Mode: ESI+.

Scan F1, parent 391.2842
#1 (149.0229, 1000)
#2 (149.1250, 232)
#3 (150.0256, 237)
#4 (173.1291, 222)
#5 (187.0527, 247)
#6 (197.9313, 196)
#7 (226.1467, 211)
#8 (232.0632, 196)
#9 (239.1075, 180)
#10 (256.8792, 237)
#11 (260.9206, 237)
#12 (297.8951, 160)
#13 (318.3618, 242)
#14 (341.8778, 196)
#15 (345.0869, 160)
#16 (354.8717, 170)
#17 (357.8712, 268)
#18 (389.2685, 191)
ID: Tentative composition C24H39O4+. Some main peaks are unassigned, so the spectrum may be mixed. Elutes at 209 s.

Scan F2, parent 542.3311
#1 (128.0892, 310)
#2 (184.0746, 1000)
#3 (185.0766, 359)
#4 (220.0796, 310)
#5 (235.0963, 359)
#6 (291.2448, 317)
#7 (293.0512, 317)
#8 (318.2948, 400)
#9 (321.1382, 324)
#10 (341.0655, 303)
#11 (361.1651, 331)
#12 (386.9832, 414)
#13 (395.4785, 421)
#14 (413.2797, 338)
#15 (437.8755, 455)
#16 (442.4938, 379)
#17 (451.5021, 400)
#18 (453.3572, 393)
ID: Tentative composition C28H49NO7P+. This scan alone may not settle the call. Some main peaks are unassigned, so the spectrum may be mixed. Elutes at 358 s.

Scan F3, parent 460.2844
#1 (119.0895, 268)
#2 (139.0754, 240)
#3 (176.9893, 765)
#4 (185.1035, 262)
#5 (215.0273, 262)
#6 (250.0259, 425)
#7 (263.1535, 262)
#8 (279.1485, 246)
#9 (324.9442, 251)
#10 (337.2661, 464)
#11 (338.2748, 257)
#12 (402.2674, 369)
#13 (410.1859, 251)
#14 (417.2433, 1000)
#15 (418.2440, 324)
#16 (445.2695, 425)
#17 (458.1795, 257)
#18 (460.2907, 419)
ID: Tentative composition C21H44NNaO6P+. Another ion of the same compound would help confirm this. Elutes at 405 s.

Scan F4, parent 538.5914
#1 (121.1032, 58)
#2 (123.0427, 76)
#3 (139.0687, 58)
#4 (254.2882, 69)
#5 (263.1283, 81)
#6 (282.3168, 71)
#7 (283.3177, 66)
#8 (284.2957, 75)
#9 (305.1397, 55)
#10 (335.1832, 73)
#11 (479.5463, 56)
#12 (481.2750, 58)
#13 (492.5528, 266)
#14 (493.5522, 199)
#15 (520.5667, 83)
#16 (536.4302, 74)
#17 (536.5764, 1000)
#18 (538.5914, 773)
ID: Tentative composition C36H76NO+. Elutes at 601 s.

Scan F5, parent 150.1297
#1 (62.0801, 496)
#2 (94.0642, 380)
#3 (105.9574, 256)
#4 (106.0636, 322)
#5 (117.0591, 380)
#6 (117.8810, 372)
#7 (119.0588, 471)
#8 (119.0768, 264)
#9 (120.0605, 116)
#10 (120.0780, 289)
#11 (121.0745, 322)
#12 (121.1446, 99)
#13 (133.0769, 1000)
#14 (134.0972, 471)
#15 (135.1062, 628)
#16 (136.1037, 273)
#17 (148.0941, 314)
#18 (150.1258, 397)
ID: Ion formula C10H16N+; adduct and structure open. This scan alone may not settle the call. Some main peaks are unassigned, so the spectrum may be mixed. Elutes at 779 s.

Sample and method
The study covers: Acropora, Porites
MS platform: maXis
Setting: Malden island
Extract: 70% methanol
Method: maXis qTOF positive mode
Material: coral or algae tissue disc
Transect sample: A
Study: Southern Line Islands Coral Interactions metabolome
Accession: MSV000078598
